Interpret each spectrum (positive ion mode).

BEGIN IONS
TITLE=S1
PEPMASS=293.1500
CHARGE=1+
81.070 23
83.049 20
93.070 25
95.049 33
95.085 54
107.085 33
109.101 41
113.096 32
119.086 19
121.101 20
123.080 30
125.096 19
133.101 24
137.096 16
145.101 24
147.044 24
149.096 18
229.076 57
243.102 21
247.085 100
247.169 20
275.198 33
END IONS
Fragments with one fitting formula: 149.096 C10H13O+, 145.101 C11H13+, 133.101 C10H13+, 121.101 C9H13+, 119.086 C9H11+, 109.101 C8H13+, 107.085 C8H11+, 95.085 C7H11+, 95.049 C6H7O+, 93.070 C7H9+, 83.049 C5H7O+, 81.070 C6H9+. RT 2.8 min.

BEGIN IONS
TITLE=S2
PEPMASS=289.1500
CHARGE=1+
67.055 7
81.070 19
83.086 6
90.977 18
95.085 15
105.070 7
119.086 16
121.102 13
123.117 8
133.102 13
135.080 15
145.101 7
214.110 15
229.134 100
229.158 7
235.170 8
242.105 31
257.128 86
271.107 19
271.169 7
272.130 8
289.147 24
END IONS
Fragments with one fitting formula: 83.086 C6H11+, 81.070 C6H9+, 67.055 C5H7+. RT 2.9 min.

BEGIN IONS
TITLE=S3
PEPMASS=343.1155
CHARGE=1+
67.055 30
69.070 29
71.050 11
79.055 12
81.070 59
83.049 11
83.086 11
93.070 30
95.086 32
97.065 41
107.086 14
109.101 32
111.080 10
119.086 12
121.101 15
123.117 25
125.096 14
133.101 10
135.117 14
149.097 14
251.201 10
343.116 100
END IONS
Ion C17H20NaO6+, likely [M+Na]+ of C17H20O6; structure open. RT 3.0 min.
Fragment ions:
- m/z 343.116 C17H20NaO6+ (precursor)
- m/z 149.097 C10H13O+ (loss of C7H7NaO5)
- m/z 135.117 C10H15+
- m/z 133.101 C10H13+
- m/z 125.096 C8H13O+
- m/z 123.117 C9H15+
- m/z 121.101 C9H13+
- m/z 119.086 C9H11+
- m/z 111.080 C7H11O+
- m/z 109.101 C8H13+
- m/z 107.086 C8H11+
- m/z 97.065 C6H9O+
- m/z 95.086 C7H11+
- m/z 93.070 C7H9+
- m/z 83.086 C6H11+
- m/z 83.049 C5H7O+
- m/z 81.070 C6H9+
- m/z 79.055 C6H7+
- m/z 71.050 C4H7O+
- m/z 69.070 C5H9+
- m/z 67.055 C5H7+

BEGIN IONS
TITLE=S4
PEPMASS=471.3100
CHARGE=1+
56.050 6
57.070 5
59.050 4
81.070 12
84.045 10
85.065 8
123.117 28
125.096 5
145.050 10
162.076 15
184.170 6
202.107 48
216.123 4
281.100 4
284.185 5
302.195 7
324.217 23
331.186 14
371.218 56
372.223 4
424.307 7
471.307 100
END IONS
Fragments with one fitting formula: 125.096 C8H13O+, 123.117 C9H15+, 84.045 C4H6NO+, 81.070 C6H9+, 59.050 C3H7O+, 57.070 C4H9+, 56.050 C3H6N+. Possible markers: 84.045 (glutamate or glutamine fragment). RT 3.0 min.

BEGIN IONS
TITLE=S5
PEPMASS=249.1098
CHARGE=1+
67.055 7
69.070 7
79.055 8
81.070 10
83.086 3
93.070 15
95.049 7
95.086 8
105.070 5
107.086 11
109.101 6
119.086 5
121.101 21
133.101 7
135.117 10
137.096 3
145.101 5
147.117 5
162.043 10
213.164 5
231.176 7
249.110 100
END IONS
Ion C12H18NaO4+, likely [M+Na]+ of C12H18O4; structure open. RT 3.1 min.
Fragment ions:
- m/z 249.110 C12H18NaO4+ (precursor)
- m/z 147.117 C11H15+ (loss of CH3NaO4)
- m/z 145.101 C11H13+ (loss of CH5NaO4)
- m/z 137.096 C9H13O+ (loss of C3H5NaO3)
- m/z 135.117 C10H15+ (loss of C2H3NaO4)
- m/z 133.101 C10H13+ (loss of C2H5NaO4)
- m/z 121.101 C9H13+ (loss of C3H5NaO4)
- m/z 119.086 C9H11+ (loss of C3H7NaO4)
- m/z 109.101 C8H13+ (loss of C4H5NaO4)
- m/z 107.086 C8H11+ (loss of C4H7NaO4)
- m/z 105.070 C8H9+ (loss of C4H9NaO4)
- m/z 95.086 C7H11+ (loss of C5H7NaO4)
- m/z 95.049 C6H7O+ (loss of C6H11NaO3)
- m/z 93.070 C7H9+ (loss of C5H9NaO4)
- m/z 83.086 C6H11+ (loss of C6H7NaO4)
- m/z 81.070 C6H9+ (loss of C6H9NaO4)
- m/z 79.055 C6H7+ (loss of C6H11NaO4)
- m/z 69.070 C5H9+ (loss of C7H9NaO4)
- m/z 67.055 C5H7+ (loss of C7H11NaO4)

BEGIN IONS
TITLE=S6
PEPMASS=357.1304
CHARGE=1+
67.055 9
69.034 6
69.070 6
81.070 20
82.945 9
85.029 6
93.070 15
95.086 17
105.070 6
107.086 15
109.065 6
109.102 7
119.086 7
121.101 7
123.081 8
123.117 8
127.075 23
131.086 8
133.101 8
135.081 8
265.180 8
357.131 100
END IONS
Ion C15H26KO7+, likely [M+K]+ of C15H26O7; structure open. This ion alone may not settle the call. RT 3.2 min.
Fragment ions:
- m/z 357.131 C15H26KO7+ (precursor)
- m/z 135.081 C9H11O+
- m/z 133.101 C10H13+
- m/z 131.086 C10H11+
- m/z 127.075 C7H11O2+
- m/z 123.117 C9H15+
- m/z 123.081 C8H11O+
- m/z 121.101 C9H13+
- m/z 119.086 C9H11+
- m/z 109.102 C8H13+
- m/z 109.065 C7H9O+
- m/z 107.086 C8H11+
- m/z 105.070 C8H9+
- m/z 95.086 C7H11+
- m/z 93.070 C7H9+
- m/z 85.029 C4H5O2+
- m/z 81.070 C6H9+
- m/z 69.070 C5H9+
- m/z 69.034 C4H5O+
- m/z 67.055 C5H7+

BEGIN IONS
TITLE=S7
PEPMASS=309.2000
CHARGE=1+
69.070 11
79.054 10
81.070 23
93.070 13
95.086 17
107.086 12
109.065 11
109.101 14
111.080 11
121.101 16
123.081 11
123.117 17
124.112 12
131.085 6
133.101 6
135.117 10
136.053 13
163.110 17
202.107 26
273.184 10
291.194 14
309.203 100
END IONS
Fragments with one fitting formula: 135.117 C10H15+, 133.101 C10H13+, 131.085 C10H11+, 124.112 C8H14N+, 123.117 C9H15+, 123.081 C8H11O+, 121.101 C9H13+, 109.101 C8H13+, 109.065 C7H9O+, 107.086 C8H11+, 95.086 C7H11+, 93.070 C7H9+, 81.070 C6H9+, 79.054 C6H7+, 69.070 C5H9+. RT 3.5 min.

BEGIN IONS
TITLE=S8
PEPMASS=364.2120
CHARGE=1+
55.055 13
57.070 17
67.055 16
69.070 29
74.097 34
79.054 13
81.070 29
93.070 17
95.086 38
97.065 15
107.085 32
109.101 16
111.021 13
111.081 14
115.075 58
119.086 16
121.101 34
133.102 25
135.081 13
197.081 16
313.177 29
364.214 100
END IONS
Best ion formula, uncertain: C20H30NO5+. RT 3.7 min.
Fragment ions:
- m/z 364.214 C20H30NO5+ (precursor)
- m/z 197.081 C10H13O4+ (loss of C10H17NO)
- m/z 135.081 C9H11O+
- m/z 133.102 C10H13+
- m/z 121.101 C9H13+
- m/z 119.086 C9H11+
- m/z 115.075 C6H11O2+
- m/z 111.081 C7H11O+
- m/z 109.101 C8H13+
- m/z 107.085 C8H11+
- m/z 97.065 C6H9O+
- m/z 95.086 C7H11+
- m/z 93.070 C7H9+
- m/z 81.070 C6H9+
- m/z 79.054 C6H7+
- m/z 74.097 C4H12N+
- m/z 69.070 C5H9+
- m/z 67.055 C5H7+
- m/z 57.070 C4H9+
- m/z 55.055 C4H7+

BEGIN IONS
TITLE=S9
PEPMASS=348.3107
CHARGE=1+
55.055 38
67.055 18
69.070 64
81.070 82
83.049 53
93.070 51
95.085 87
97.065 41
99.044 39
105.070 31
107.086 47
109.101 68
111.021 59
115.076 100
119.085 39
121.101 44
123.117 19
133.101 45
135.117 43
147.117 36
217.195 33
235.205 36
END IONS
Composition C19H42NO4+; not identified further. This scan alone may not settle the call. RT 3.7 min.
Fragment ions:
- m/z 235.205 C16H27O+ (loss of C3H15NO3)
- m/z 217.195 C16H25+ (loss of C3H17NO4)
- m/z 147.117 C11H15+
- m/z 135.117 C10H15+
- m/z 133.101 C10H13+
- m/z 123.117 C9H15+
- m/z 121.101 C9H13+
- m/z 119.085 C9H11+
- m/z 115.076 C6H11O2+
- m/z 109.101 C8H13+
- m/z 107.086 C8H11+
- m/z 105.070 C8H9+
- m/z 99.044 C5H7O2+
- m/z 97.065 C6H9O+
- m/z 95.085 C7H11+
- m/z 93.070 C7H9+
- m/z 83.049 C5H7O+
- m/z 81.070 C6H9+
- m/z 69.070 C5H9+
- m/z 67.055 C5H7+
- m/z 55.055 C4H7+

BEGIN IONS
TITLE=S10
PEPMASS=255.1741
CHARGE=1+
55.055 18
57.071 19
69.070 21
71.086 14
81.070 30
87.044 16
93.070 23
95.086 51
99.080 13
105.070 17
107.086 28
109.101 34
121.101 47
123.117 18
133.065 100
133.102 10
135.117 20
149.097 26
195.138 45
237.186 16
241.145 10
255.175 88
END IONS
Composition C18H23O+; not identified further. This scan alone may not settle the call. RT 3.7 min.
Fragment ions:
- m/z 255.175 C18H23O+ (precursor)
- m/z 149.097 C10H13O+ (loss of C8H10)
- m/z 135.117 C10H15+ (loss of C8H8O)
- m/z 133.102 C10H13+ (loss of C8H10O)
- m/z 133.065 C9H9O+ (loss of C9H14)
- m/z 123.117 C9H15+ (loss of C9H8O)
- m/z 121.101 C9H13+ (loss of C9H10O)
- m/z 109.101 C8H13+ (loss of C10H10O)
- m/z 107.086 C8H11+ (loss of C10H12O)
- m/z 105.070 C8H9+ (loss of C10H14O)
- m/z 99.080 C6H11O+ (loss of C12H12)
- m/z 95.086 C7H11+ (loss of C11H12O)
- m/z 93.070 C7H9+ (loss of C11H14O)
- m/z 81.070 C6H9+ (loss of C12H14O)
- m/z 71.086 C5H11+ (loss of C13H12O)
- m/z 69.070 C5H9+ (loss of C13H14O)
- m/z 57.071 C4H9+ (loss of C14H14O)
- m/z 55.055 C4H7+

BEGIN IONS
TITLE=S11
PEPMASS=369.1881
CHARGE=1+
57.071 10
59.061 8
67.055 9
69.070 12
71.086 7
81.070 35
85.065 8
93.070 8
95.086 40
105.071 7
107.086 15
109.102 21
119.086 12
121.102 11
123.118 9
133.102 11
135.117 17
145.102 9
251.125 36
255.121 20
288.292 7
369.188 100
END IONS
Fragments with one fitting formula: 145.102 C11H13+, 135.117 C10H15+, 133.102 C10H13+, 123.118 C9H15+, 121.102 C9H13+, 119.086 C9H11+, 109.102 C8H13+, 107.086 C8H11+, 105.071 C8H9+, 95.086 C7H11+, 93.070 C7H9+, 85.065 C5H9O+, 81.070 C6H9+, 71.086 C5H11+, 69.070 C5H9+, 67.055 C5H7+, 59.061 C2H7N2+, 57.071 C4H9+. Ranked ion formulas (unconfirmed): C15H25N6O5+ (97% of fragment height). RT 3.8 min.

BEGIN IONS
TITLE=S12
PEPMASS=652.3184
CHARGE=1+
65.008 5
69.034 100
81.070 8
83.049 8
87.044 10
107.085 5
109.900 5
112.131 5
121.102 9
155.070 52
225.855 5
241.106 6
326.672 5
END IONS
Ion C29H50NO15+, likely [M+NH4]+ of C29H46O15; structure open. Class: Carboxylic acids and derivatives. RT 3.9 min.
Fragment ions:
- m/z 241.106 C12H17O5+
- m/z 155.070 C8H11O3+
- m/z 121.102 C9H13+
- m/z 107.085 C8H11+
- m/z 87.044 C4H7O2+
- m/z 83.049 C5H7O+
- m/z 81.070 C6H9+
- m/z 69.034 C4H5O+
Chance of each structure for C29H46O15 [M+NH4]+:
- COC(=O)CC(C)OC(=O)CC(C)OC(=O)CC(C)OC(=O)CC(C)OC(=O)CC(C)OC(=O)CC(C)OC(=O)CC(C)O (in silico) (0.17)
- other (0.83)

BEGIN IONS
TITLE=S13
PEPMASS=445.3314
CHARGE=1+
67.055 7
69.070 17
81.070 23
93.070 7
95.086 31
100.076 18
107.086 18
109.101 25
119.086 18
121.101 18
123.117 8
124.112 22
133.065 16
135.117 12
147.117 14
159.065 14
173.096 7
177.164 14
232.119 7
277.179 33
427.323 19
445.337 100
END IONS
Mass differences fit H2O to 427.323. Fragments with one fitting formula: 147.117 C11H15+, 135.117 C10H15+, 124.112 C8H14N+, 123.117 C9H15+, 121.101 C9H13+, 119.086 C9H11+, 109.101 C8H13+, 107.086 C8H11+, 100.076 C5H10NO+, 95.086 C7H11+, 93.070 C7H9+, 81.070 C6H9+, 69.070 C5H9+, 67.055 C5H7+. RT 4.0 min.

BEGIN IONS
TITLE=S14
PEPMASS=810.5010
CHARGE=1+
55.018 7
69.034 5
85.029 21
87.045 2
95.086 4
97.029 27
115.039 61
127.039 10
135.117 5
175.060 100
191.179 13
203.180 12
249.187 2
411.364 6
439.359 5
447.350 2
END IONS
Ion C43H72NO13+, likely [M+NH4]+ of C43H68O13; structure open. Class: Prenol lipids. RT 4.1 min.
Fragment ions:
- m/z 439.359 C30H47O2+
- m/z 411.364 C29H47O+
- m/z 203.180 C15H23+
- m/z 191.179 C14H23+
- m/z 175.060 C7H11O5+
- m/z 135.117 C10H15+
- m/z 127.039 C6H7O3+
- m/z 115.039 C5H7O3+
- m/z 97.029 C5H5O2+
- m/z 95.086 C7H11+
- m/z 85.029 C4H5O2+
- m/z 69.034 C4H5O+
- m/z 55.018 C3H3O+

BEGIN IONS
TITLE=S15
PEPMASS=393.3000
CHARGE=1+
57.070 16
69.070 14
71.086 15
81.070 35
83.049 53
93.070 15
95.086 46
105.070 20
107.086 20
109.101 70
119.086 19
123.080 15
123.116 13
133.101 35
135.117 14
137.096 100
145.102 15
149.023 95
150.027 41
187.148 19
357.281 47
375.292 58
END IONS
Ion C24H41O4+, likely [M+H]+ of C24H40O4; structure open. RT 4.1 min.
Fragment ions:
- m/z 187.148 C14H19+
- m/z 149.023 C8H5O3+
- m/z 145.102 C11H13+
- m/z 137.096 C9H13O+
- m/z 135.117 C10H15+
- m/z 133.101 C10H13+
- m/z 123.116 C9H15+
- m/z 123.080 C8H11O+
- m/z 119.086 C9H11+
- m/z 109.101 C8H13+
- m/z 107.086 C8H11+
- m/z 105.070 C8H9+
- m/z 95.086 C7H11+
- m/z 93.070 C7H9+
- m/z 83.049 C5H7O+
- m/z 81.070 C6H9+
- m/z 71.086 C5H11+
- m/z 69.070 C5H9+
- m/z 57.070 C4H9+

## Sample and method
Source given for the study: environmental samples
MS platform: Q Exactive
Preparation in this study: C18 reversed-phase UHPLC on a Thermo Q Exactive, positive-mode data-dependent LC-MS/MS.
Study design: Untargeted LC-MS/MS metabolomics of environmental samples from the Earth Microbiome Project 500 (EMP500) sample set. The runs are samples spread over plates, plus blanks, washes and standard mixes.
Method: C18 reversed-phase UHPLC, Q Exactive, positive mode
Title: EMP 500 Metabolomics
